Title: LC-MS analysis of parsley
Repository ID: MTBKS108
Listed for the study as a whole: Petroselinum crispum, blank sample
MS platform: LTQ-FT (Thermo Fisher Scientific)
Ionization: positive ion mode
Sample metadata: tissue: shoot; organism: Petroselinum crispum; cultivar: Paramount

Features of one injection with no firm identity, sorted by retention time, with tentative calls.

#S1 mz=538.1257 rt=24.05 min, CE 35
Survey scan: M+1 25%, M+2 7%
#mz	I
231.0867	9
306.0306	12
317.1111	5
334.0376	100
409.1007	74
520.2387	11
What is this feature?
Tentative formulas, best first: C27H25NO9P+, score 0.35.

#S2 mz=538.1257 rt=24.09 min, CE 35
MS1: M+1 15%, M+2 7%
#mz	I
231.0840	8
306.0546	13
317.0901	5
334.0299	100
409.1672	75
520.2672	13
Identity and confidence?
Tentative formulas, best first: C21H29KN3O9S+, score 0.17.

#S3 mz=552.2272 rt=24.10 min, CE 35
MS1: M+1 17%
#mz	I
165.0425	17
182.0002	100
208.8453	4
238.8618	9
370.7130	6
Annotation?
Tentative formulas, best first: C23H38NO14+, score 0.24.

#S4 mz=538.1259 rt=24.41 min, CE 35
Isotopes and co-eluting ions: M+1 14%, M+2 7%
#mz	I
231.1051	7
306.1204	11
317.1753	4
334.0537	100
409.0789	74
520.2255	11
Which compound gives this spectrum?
Tentative formulas, best first: C21H29KN3O9S+, score 0.21.

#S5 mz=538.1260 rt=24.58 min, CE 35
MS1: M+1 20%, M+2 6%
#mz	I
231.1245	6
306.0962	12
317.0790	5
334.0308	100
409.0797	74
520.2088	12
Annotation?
Tentative formulas, best first: C27H25NO9P+, score 0.31.

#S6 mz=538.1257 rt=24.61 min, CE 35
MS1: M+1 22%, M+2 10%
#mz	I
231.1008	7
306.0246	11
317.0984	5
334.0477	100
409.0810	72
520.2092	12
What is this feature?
Tentative formulas, best first: C27H25NO9P+, score 0.30.

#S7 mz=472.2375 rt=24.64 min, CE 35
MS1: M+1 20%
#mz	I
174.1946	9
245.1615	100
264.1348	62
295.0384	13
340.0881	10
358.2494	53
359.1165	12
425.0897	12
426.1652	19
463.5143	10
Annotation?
Tentative formulas, best first: C23H40NO5P2+, score 0.16.

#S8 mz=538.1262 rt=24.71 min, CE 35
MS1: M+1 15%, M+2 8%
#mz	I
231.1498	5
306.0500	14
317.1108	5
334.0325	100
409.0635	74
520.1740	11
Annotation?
No annotation.

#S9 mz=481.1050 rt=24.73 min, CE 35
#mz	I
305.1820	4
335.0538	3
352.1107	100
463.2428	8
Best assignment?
Tentative formulas, best first: C16H25N4O9S2+, score 0.33. The spectrum may be mixed.

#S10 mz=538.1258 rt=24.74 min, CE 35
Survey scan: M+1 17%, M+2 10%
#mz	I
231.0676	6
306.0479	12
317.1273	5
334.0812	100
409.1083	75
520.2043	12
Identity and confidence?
Tentative formulas, best first: C27H25NO9P+, score 0.28.

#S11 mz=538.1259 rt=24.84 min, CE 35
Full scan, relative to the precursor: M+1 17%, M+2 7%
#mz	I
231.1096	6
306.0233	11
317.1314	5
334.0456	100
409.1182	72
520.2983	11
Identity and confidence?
Tentative formulas, best first: C27H25NO9P+, score 0.31.

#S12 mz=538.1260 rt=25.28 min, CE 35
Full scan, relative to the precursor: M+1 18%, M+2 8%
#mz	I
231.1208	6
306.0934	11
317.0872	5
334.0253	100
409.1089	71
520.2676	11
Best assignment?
No annotation.

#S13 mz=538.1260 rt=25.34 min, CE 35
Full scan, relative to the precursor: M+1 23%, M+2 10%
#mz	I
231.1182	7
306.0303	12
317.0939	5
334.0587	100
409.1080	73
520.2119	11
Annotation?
Tentative formulas, best first: C27H25NO9P+, score 0.26.

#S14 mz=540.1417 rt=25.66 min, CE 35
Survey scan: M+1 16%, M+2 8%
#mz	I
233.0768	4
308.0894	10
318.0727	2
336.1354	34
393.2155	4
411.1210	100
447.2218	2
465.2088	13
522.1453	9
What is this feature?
Unknown.

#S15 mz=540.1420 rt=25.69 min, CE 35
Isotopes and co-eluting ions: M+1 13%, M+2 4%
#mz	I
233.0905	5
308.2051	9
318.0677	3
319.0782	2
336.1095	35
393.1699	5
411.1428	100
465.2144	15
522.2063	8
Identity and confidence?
Tentative formulas, best first: C19H31N3O11PS+, score 0.35.
